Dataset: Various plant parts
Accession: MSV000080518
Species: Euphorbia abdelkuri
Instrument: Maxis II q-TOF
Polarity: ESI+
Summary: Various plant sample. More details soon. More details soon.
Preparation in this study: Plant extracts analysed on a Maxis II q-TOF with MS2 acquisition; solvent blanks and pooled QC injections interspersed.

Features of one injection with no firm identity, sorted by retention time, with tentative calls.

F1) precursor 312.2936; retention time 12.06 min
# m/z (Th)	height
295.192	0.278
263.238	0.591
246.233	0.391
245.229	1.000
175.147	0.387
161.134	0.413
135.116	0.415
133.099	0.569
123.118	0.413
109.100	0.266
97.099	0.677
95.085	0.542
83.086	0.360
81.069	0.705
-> Fragments with one fitting formula: 123.118 C9H15+, 97.099 C7H13+, 83.086 C6H11+. Formula: undetermined. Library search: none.

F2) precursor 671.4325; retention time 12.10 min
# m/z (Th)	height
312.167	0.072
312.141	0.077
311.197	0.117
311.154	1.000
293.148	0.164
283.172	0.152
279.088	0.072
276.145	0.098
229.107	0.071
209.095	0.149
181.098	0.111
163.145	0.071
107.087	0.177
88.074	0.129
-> Fragments with one fitting formula: 107.087 C8H11+, 88.074 C4H10NO+. Formula: undetermined. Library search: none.

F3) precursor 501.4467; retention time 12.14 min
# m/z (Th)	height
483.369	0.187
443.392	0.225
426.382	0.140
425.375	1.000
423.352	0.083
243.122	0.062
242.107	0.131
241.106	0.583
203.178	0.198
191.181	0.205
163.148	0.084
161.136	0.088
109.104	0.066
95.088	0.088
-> Tentative composition C32H57N2O2+. Another ion of the same compound would help confirm this.
